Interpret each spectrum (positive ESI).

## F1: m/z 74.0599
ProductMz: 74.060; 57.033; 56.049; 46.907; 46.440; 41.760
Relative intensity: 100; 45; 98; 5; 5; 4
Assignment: Precursor loses NH3 to 57.033, H2O to 56.049. Assigned ions: 57.033 C3H5O+, 56.049 C3H6N+. Ion formula C3H8NO+; adduct and structure open. May be an in-source fragment. (p = 1.00). RT = 5.7 min Energy setting: 50.

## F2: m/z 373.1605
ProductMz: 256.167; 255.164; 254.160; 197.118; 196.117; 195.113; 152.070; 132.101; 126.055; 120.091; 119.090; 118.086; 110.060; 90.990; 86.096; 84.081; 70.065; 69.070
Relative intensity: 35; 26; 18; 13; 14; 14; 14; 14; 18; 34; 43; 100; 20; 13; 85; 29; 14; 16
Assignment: Fragments with one fitting formula: 126.055 C6H8NO2+, 118.086 C5H12NO2+, 110.060 C6H8NO+, 86.096 C5H12N+, 84.081 C5H10N+. No confident formula. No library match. RT = 5.7 min Energy setting: 50.

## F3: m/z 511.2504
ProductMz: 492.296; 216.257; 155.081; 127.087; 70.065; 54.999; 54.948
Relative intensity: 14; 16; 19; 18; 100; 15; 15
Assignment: Ion C22H35N6O8+, likely [M+H]+ of C22H34N6O8; structure open. Likely class: Polypeptides. A better scan would help confirm this. (p = 0.93). RT = 5.7 min Energy setting: 50.
Structure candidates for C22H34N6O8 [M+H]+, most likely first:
0.48 CC(NC(=O)C1CCCN1C(=O)CNC(=O)C1CC(O)CN1C(=O)C1CCCN1C(=O)CN)C(=O)O
0.52 other

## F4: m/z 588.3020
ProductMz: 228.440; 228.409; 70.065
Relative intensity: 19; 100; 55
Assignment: Ion formula C29H42N5O8+; adduct and structure open. A better scan would help confirm this. Much of the strong signal is not assigned to this ion. RT = 5.7 min Energy setting: 50.

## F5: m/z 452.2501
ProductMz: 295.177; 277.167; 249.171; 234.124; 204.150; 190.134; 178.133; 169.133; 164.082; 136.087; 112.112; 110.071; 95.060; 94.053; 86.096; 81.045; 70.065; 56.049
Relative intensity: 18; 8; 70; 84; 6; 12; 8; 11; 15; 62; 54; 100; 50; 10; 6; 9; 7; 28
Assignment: Precursor loses C8H13NO5 to 249.171. Ion formula probably C21H34N5O6+. A better scan would help confirm this. (p = 0.77). RT = 5.7 min Energy setting: 50.

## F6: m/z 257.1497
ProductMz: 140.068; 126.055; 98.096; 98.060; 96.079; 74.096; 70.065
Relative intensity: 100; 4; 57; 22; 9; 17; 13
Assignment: Ion formula C12H21N2O4+; adduct and structure open. Likely class: Carboxylic acids and derivatives. A better scan would help confirm this. (p = 0.97) The spectrum may be mixed. RT = 5.7 min Energy setting: 50.

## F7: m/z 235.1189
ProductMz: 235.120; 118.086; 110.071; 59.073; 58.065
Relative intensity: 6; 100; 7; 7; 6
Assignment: Likely Cyclo(his-pro), O=C1C(Cc2cnc[nH]2)N=C(O)C2CCCN12 (C11H14N4O2, [M+H]+). Likely class: Carboxylic acids and derivatives. A better scan would help confirm this. (p = 0.81) The spectrum may be mixed. RT = 5.7 min Energy setting: 50.
Structure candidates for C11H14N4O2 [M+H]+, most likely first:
0.81 Cyclo(his-pro), O=C1C(Cc2cnc[nH]2)N=C(O)C2CCCN12
0.19 other

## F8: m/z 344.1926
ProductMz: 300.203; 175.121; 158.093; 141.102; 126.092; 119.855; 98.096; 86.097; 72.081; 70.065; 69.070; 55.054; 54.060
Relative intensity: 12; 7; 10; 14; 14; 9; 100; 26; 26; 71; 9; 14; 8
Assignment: Precursor loses CO2 to 300.203. Candidate ion formulas, none certain: C14H26N5O5+, score 0.67. Top candidate: [M+H]+ of C14H25N5O5. If C14H26N5O5+: peaks explained: 98.096 C6H12N+, 86.097 C5H12N+, 72.081 C4H10N+, 70.065 C4H8N+. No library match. RT = 5.6 min Energy setting: 50.

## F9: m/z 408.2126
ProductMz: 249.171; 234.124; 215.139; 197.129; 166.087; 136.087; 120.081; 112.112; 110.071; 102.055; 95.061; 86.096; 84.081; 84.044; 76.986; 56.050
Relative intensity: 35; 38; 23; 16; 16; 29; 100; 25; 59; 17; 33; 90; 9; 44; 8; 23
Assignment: Ion C20H30N3O6+, likely [M+H]+ of C20H29N3O6; structure open. Likely class: Polypeptides. (p = 0.99). RT = 5.7 min Energy setting: 50.
Structure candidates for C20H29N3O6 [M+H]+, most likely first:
0.16 Glu-Leu-Phe, CC(C)CC(NC(=O)C(N)CCC(=O)O)C(=O)NC(Cc1ccccc1)C(=O)O
0.11 Glu-Ile-Phe, CCC(C)C(NC(=O)C(N)CCC(=O)O)C(=O)NC(Cc1ccccc1)C(=O)O
0.73 other

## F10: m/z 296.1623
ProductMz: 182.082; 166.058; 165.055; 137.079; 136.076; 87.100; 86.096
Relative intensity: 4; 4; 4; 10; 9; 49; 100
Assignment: Fragments with one fitting formula: 136.076 C8H10NO+, 86.096 C5H12N+. No confident formula. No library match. The spectrum may be mixed. RT = 5.7 min Energy setting: 50.

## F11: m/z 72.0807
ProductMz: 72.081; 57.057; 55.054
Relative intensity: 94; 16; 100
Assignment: Precursor loses NH3 to 55.054. Ion formula C4H10N+; adduct and structure open. (p = 1.00). RT = 5.7 min Energy setting: 50.

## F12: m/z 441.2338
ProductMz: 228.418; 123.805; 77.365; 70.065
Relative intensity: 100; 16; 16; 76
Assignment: Ion formula C20H33N4O7+; adduct and structure open. A better scan would help confirm this. Much of the strong signal is not assigned to this ion. RT = 5.7 min Energy setting: 50.

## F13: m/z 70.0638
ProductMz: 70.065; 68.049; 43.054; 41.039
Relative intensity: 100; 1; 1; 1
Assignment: Assigned ions: 43.054 C3H7+, 41.039 C3H5+. Ion formula probably C4H8N+. (p = 0.88). RT = 5.7 min Energy setting: 50.

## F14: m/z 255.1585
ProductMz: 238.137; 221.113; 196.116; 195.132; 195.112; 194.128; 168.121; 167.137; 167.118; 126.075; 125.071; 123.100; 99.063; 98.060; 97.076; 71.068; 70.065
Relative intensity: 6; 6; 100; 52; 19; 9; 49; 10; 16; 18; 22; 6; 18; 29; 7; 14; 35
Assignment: Fragments with one fitting formula: 97.076 C5H9N2+, 70.065 C4H8N+. No confident formula. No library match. The spectrum may be mixed. RT = 5.7 min Energy setting: 50.

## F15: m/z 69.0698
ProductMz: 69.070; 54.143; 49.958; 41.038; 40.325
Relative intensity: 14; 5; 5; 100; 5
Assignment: Precursor loses C2H4 to 41.038. Ion formula probably C5H9+. (p = 0.84). RT = 5.7 min Energy setting: 50.

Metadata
Source: Escherichia coli
Acquired on: Thermo Orbitrap Exploris 240
Sample metadata: strain: clinical isolate; material: culture supernatant; dose: 4x MIC; time: 4 h
Data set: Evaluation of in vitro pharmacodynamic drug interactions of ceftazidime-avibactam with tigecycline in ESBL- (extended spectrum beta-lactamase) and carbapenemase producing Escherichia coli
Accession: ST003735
